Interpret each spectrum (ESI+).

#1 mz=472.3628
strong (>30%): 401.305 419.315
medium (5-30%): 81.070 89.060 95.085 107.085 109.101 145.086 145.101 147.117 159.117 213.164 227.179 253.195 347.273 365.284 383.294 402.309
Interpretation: Ion C26H50NO6+, likely [M+NH4]+ of C26H46O6; structure open. Class: Steroids and steroid derivatives. RT = 4.4 min.
Structure candidates for C26H46O6 [M+NH4]+, most likely first: 27-Norcholestanehexol, CC(CCC(O)C(O)CO)C1CCC2C3C(O)CC4CC(O)CCC4(C)C3CC(O)C12C: 44% | something else: 56%
Fragment ions: 419.315: C26H43O4+ (loss of 2 H2O + NH3) | 401.305: C26H41O3+ (loss of H9NO3) | 383.294: C26H39O2+ (loss of H11NO4) | 253.195: C19H25+ | 227.179: C17H23+ | 213.164: C16H21+ | 159.117: C12H15+ | 147.117: C11H15+ | 145.101: C11H13+ | 145.086: C7H13O3+ | 109.101: C8H13+ | 107.085: C8H11+ | 95.085: C7H11+ | 81.070: C6H9+

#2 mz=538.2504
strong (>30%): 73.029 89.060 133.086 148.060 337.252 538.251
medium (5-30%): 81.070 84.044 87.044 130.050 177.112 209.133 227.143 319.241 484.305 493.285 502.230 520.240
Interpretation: Losses from the precursor: H2O to 520.240, 2 H2O to 502.230. Low-mass fragments fit 130.050 C5H8NO3+, 89.060 C4H9O2+, 87.044 C4H7O2+, 84.044 C4H6NO+, 81.070 C6H9+, 73.029 C3H5O2+. Often a marker: 89.060 (polyethylene glycol unit); isomers are possible. RT = 4.4 min

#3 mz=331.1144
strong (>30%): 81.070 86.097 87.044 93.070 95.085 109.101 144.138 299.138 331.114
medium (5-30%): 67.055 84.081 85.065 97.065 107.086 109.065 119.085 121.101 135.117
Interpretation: Low-mass fragments fit 144.138 C8H18NO+, 135.117 C10H15+, 121.101 C9H13+, 119.085 C9H11+, 109.101 C8H13+, 109.065 C7H9O+, 107.086 C8H11+, 95.085 C7H11+, 93.070 C7H9+, 87.044 C4H7O2+, 86.097 C5H12N+, 85.065 C5H9O+, 84.081 C5H10N+, 81.070 C6H9+, 67.055 C5H7+. Often a marker: 86.097 (leucine or isoleucine immonium), 84.081 (lysine or pipecolate immonium); isomers are possible. Ranked ion formulas (unconfirmed): C14H23N2O3S2+ (94% of fragment height). RT = 4.4 min

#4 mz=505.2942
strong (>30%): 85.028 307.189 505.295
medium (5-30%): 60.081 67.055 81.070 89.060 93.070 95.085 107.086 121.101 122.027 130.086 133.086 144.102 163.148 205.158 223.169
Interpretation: Low-mass fragments fit 163.148 C12H19+, 144.102 C7H14NO2+, 130.086 C6H12NO2+, 121.101 C9H13+, 107.086 C8H11+, 95.085 C7H11+, 93.070 C7H9+, 89.060 C4H9O2+, 85.028 C4H5O2+, 81.070 C6H9+, 67.055 C5H7+, 60.081 C3H10N+. Often a marker: 85.028 (the acylcarnitine marker); isomers are possible. Ranked ion formulas (unconfirmed): C24H45N2O7S+ (100% of fragment height). RT = 4.3 min

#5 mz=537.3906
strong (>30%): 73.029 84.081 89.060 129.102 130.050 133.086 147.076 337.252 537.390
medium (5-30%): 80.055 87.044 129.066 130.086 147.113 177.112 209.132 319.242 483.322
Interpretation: Tentative composition C30H53N2O6+. A better scan would help confirm this. RT = 4.3 min.
Fragment ions: 537.390: C30H53N2O6+ (precursor) | 209.132: C16H17+ | 147.113: C6H15N2O2+ | 147.076: C5H11N2O3+ | 130.086: C6H12NO2+ | 130.050: C5H8NO3+ | 129.102: C6H13N2O+ | 129.066: C5H9N2O2+ | 87.044: C4H7O2+ | 84.081: C5H10N+ | 73.029: C3H5O2+

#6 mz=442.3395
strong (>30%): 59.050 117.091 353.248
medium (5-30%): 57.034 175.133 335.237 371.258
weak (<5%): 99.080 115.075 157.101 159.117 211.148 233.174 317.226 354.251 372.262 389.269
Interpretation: Low-mass fragments fit 117.091 C6H13O2+, 59.050 C3H7O+, 57.034 C3H5O+. RT = 4.2 min

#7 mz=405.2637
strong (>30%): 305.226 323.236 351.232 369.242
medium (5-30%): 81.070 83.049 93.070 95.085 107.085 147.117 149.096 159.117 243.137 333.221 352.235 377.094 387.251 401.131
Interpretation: Losses from the precursor: 2 H2O to 369.242, 3 H2O to 351.232. Low-mass fragments fit 159.117 C12H15+, 149.096 C10H13O+, 147.117 C11H15+, 107.085 C8H11+, 95.085 C7H11+, 93.070 C7H9+, 83.049 C5H7O+, 81.070 C6H9+. RT = 4.4 min

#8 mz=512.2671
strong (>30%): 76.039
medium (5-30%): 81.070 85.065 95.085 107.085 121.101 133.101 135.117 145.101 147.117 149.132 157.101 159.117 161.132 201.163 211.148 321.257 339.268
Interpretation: Ion C26H42NO7S+, likely [M+H]+ of C26H41NO7S; structure open. Class: Steroids and steroid derivatives. RT = 4.4 min.
Structure candidates, most likely first: CC(CCC(=O)NCC(=O)O)C1CCC2C3CC=C4CC(OS(=O)(=O)O)CCC4(C)C3CCC12C as [M+H]+: 27% | CC(CCC(=O)NCC(=O)O)C1CCC2C3C(O)CC4CC(OS(=O)(=O)O)CCC4(C)C3CCC12C as [M+H-H2O]+: 5% | something else: 68%
Fragment ions: 339.268: C24H35O+ (loss of C2H7NO6S) | 321.257: C24H33+ (loss of C2H9NO7S) | 211.148: C16H19+ | 201.163: C15H21+ | 161.132: C12H17+ | 159.117: C12H15+ | 157.101: C12H13+ | 149.132: C11H17+ | 147.117: C11H15+ | 145.101: C11H13+ | 135.117: C10H15+ | 121.101: C9H13+ | 107.085: C8H11+ | 95.085: C7H11+ | 85.065: C5H9O+ | 81.070: C6H9+ | 76.039: C2H6NO2+

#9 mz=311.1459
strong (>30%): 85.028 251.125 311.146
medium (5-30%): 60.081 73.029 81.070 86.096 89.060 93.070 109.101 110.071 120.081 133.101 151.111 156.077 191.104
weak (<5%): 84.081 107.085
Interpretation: Losses from the precursor: C2H4O2 to 251.125. Low-mass fragments fit 156.077 C6H10N3O2+, 120.081 C8H10N+, 110.071 C5H8N3+, 109.101 C8H13+, 107.085 C8H11+, 93.070 C7H9+, 89.060 C4H9O2+, 86.096 C5H12N+, 85.028 C4H5O2+, 84.081 C5H10N+, 81.070 C6H9+, 73.029 C3H5O2+, 60.081 C3H10N+. Often a marker: 110.071 (histidine immonium), 86.096 (leucine or isoleucine immonium), 85.028 (the acylcarnitine marker); isomers are possible. Ranked ion formulas (unconfirmed): C12H19N6O4+ (100% of fragment height). RT = 4.3 min

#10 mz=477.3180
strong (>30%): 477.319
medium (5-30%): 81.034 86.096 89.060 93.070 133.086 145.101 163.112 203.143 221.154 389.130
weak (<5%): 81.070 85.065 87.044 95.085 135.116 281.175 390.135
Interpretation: Low-mass fragments fit 163.112 C11H15O+, 145.101 C11H13+, 135.116 C10H15+, 95.085 C7H11+, 93.070 C7H9+, 89.060 C4H9O2+, 87.044 C4H7O2+, 86.096 C5H12N+, 85.065 C5H9O+, 81.070 C6H9+, 81.034 C5H5O+. Often a marker: 89.060 (polyethylene glycol unit), 86.096 (leucine or isoleucine immonium); isomers are possible. RT = 4.4 min

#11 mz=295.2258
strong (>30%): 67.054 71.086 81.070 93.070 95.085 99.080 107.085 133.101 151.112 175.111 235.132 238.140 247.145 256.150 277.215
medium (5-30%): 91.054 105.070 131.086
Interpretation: Losses from the precursor: H2O to 277.215. Low-mass fragments fit 151.112 C10H15O+, 107.085 C8H11+, 105.070 C8H9+, 99.080 C6H11O+, 95.085 C7H11+, 93.070 C7H9+, 91.054 C7H7+, 81.070 C6H9+, 71.086 C5H11+, 67.054 C5H7+. Often a marker: 91.054 (benzyl or tropylium); isomers are possible. RT = 4.4 min

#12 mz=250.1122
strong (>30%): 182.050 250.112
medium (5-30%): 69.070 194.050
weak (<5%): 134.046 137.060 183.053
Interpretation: Tentatively N-(3-methylbut-2-enyl)-2-methylsulfanyl-7H-purin-6-amine, CSc1nc(NCC=C(C)C)c2[nH]cnc2n1 (C11H15N5S, [M+H]+). RT = 4.3 min.
Structure candidates for C11H15N5S [M+H]+, most likely first: N-(3-methylbut-2-enyl)-2-methylsulfanyl-7H-purin-6-amine, CSc1nc(NCC=C(C)C)c2[nH]cnc2n1: 62% | something else: 38%
Fragment ions: 250.112: C11H16N5S+ (precursor) | 194.050: C7H8N5S+ (loss of C4H8) | 182.050: C6H8N5S+ (loss of C5H8) | 69.070: C5H9+ (loss of C6H7N5S)

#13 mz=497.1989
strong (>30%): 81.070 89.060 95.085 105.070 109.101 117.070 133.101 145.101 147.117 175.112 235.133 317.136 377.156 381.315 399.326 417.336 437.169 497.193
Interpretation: Losses from the precursor: C6H12O6 to 317.136. Low-mass fragments fit 147.117 C11H15+, 145.101 C11H13+, 117.070 C9H9+, 109.101 C8H13+, 105.070 C8H9+, 95.085 C7H11+, 89.060 C4H9O2+, 81.070 C6H9+. Often a marker: 89.060 (polyethylene glycol unit); isomers are possible. RT = 4.4 min

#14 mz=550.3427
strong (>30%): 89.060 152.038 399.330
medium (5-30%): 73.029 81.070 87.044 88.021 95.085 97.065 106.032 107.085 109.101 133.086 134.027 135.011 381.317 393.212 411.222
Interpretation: Tentative composition C27H52NO8S+. Class: Steroids and steroid derivatives. A better scan would help confirm this. RT = 4.3 min.
Fragment ions: 399.330: C24H47O2S+ (loss of C3H5NO6) | 381.317: C24H45OS+ (loss of C3H7NO7) | 152.038: C4H10NO3S+ | 135.011: C4H7O3S+ | 109.101: C8H13+ | 107.085: C8H11+ | 97.065: C6H9O+ | 95.085: C7H11+ | 87.044: C4H7O2+ | 81.070: C6H9+ | 73.029: C3H5O2+

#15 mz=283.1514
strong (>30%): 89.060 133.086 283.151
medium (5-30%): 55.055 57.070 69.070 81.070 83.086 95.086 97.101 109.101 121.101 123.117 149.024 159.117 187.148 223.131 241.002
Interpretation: Tentative composition C13H24NaO5+. A better scan would help confirm this. RT = 4.3 min.
Fragment ions: 283.151: C13H24NaO5+ (precursor) | 223.131: C11H20NaO3+ (loss of C2H4O2) | 159.117: C12H15+ (loss of CH9NaO5) | 123.117: C9H15+ (loss of C4H9NaO5) | 121.101: C9H13+ (loss of C4H11NaO5) | 109.101: C8H13+ (loss of C5H11NaO5) | 97.101: C7H13+ (loss of C6H11NaO5) | 95.086: C7H11+ (loss of C6H13NaO5) | 89.060: C4H9O2+ (loss of C9H15NaO3) | 83.086: C6H11+ | 81.070: C6H9+ | 69.070: C5H9+ | 57.070: C4H9+ | 55.055: C4H7+

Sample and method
Species: Homo sapiens
Acquired on: Q Exactive
Study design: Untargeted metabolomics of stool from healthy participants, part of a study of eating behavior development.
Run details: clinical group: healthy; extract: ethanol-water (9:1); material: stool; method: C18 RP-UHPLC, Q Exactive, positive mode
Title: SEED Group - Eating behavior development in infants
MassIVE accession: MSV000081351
